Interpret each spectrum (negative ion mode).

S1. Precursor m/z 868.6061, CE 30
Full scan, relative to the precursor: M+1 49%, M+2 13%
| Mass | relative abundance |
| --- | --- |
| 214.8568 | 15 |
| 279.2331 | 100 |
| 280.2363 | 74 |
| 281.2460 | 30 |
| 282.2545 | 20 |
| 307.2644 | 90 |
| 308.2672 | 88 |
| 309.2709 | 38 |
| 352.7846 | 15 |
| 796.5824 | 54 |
C48H87NO10P-; most likely C47H86NO8P as [M+HCOO]-. No structure assigned. It comes off at 11.8 min.

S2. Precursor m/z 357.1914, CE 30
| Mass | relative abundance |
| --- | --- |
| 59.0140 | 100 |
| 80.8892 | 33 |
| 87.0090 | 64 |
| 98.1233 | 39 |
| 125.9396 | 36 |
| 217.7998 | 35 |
Ion formula probably C18H29O7-. Confidence 0.77. The spectrum may be mixed. It comes off at 11.8 min.

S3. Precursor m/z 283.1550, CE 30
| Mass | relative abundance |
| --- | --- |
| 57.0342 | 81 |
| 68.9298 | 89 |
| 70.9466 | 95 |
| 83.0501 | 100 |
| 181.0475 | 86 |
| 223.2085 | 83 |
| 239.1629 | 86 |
Ion formula probably C15H23O5-. The spectrum may be mixed. It comes off at 11.8 min.

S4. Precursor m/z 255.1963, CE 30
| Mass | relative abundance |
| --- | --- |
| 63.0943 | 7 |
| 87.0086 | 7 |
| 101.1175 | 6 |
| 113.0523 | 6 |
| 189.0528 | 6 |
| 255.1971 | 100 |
Ion formula probably C15H27O3-. The spectrum may be mixed. It comes off at 11.8 min.

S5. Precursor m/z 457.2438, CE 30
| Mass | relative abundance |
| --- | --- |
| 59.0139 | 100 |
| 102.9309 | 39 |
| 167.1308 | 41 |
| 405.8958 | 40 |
Ion formula probably C23H37O9-. This scan alone may not settle the call. Some main peaks are unassigned, so the spectrum may be mixed. The spectrum may be mixed. It comes off at 11.8 min.

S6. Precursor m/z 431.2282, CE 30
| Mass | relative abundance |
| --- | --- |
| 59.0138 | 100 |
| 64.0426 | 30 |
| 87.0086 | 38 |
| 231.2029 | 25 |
Ion formula C21H35O9-; adduct and structure open. This scan alone may not settle the call. Confidence 0.93. The spectrum may be mixed. It comes off at 11.8 min.

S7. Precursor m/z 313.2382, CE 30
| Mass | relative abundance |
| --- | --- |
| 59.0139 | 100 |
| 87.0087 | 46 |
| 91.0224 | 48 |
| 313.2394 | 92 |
Ion formula probably C18H33O4-. Confidence 0.57. The spectrum may be mixed. It comes off at 11.7 min.

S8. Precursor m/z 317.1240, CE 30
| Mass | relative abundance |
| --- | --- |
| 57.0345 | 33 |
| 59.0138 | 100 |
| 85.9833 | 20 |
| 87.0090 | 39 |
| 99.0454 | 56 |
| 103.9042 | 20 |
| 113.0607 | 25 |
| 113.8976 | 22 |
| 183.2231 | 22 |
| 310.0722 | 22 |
Ion formula probably C14H21O8-. Confidence 0.57. The spectrum may be mixed. It comes off at 11.8 min.

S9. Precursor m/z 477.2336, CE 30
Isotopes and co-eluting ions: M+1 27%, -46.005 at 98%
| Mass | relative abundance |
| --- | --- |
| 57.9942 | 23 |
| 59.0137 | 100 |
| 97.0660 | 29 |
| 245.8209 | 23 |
Ion formula probably C22H37O11-. Confidence 0.79. It comes off at 11.8 min.

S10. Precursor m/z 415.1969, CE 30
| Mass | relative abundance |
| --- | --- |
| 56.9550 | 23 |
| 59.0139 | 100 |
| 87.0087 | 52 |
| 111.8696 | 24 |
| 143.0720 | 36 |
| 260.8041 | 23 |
Ion formula probably C20H31O9-. Confidence 0.71. The spectrum may be mixed. It comes off at 11.8 min.

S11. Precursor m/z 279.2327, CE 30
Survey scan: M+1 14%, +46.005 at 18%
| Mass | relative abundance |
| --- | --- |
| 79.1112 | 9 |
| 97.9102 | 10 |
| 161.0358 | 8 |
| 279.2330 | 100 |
Ion formula C18H31O2-; adduct and structure open. Possibly formed in the source. It comes off at 11.8 min.

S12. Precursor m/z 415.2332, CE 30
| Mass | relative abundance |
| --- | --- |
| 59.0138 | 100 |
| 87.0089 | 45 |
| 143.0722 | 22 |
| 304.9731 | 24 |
C21H35O8-; most likely C20H34O6 as [M+HCOO]-. No structure assigned. Confidence 0.82. The spectrum may be mixed. It comes off at 11.8 min.
Chance of each structure for C20H34O6 [M+HCOO]-: Platenolide II, CCC1CC(C)C(O)C=CC=CCC(C)OC(=O)CC(O)C(OC)C1O (32%); something else (68%)

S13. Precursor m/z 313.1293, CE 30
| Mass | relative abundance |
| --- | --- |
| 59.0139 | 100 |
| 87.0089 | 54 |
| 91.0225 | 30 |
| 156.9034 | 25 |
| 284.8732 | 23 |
Ion formula probably C15H21O7-. This scan alone may not settle the call. Confidence 0.81. The spectrum may be mixed. It comes off at 11.8 min.

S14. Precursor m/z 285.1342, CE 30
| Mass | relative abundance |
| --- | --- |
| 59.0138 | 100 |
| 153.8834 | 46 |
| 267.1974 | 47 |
Ion formula probably C14H21O6-. This scan alone may not settle the call. Confidence 0.86. The spectrum may be mixed. It comes off at 11.8 min.
Chance of each structure for C14H22O6 [M-H]-: 2-(3,7-dimethylocta-2,6-dienoxy)-3-hydroxybutanedioic acid, CC(C)=CCCC(C)=CCOC(C(=O)O)C(O)C(=O)O (15%); something else (85%)

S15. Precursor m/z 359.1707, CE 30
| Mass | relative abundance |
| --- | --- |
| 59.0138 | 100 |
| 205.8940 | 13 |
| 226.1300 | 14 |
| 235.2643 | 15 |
Ion formula probably C17H27O8-. Confidence 0.86. The spectrum may be mixed. It comes off at 11.8 min.

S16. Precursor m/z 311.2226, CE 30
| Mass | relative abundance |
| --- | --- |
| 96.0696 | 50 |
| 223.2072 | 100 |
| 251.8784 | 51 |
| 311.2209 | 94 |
Ion formula probably C18H31O4-. The spectrum may be mixed. It comes off at 11.8 min.

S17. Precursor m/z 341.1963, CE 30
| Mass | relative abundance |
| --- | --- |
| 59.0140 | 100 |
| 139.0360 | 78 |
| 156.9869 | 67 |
Ion formula probably C18H29O6-. The spectrum may be mixed. It comes off at 11.8 min.

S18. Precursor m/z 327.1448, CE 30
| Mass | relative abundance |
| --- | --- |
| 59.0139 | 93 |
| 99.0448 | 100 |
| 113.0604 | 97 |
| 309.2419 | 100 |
Ion formula probably C16H23O7-. This scan alone may not settle the call. Confidence 0.88. The spectrum may be mixed. It comes off at 11.8 min.

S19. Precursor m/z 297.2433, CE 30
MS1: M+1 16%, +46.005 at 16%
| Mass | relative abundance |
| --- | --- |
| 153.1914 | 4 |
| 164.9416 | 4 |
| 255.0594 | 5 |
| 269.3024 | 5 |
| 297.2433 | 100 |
Ion formula probably C18H33O3-. It comes off at 11.8 min.

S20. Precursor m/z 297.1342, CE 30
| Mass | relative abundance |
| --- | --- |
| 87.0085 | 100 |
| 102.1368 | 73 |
Ion formula probably C15H21O6-. Another ion of the same compound would help confirm this. Confidence 0.85. The spectrum may be mixed. It comes off at 11.8 min.

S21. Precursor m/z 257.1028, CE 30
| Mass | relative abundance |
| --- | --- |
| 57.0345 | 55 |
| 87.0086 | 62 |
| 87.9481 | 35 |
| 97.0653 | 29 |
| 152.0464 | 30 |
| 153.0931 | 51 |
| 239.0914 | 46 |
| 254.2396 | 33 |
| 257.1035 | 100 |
Ion formula probably C12H17O6-. The spectrum may be mixed. It comes off at 11.8 min.

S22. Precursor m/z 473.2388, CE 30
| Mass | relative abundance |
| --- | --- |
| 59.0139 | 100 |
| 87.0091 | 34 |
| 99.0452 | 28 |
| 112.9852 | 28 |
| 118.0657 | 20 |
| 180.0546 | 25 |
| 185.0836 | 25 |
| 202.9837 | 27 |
Ion formula probably C23H37O10-. This scan alone may not settle the call. Confidence 0.71. The spectrum may be mixed. It comes off at 11.8 min.

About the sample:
Sample origin: Caenorhabditis elegans
Instrument: Thermo Orbitrap ID-X Tribrid
Medium: NGM plates with OP50, 51 mM NaCl
Genotype: wild type
Time: day 1 adult
Method: negative mode lipidomics, C18
Material: whole worms (day 1 adults)
Sample metadata: sample source: C.Elegans tissue
Title: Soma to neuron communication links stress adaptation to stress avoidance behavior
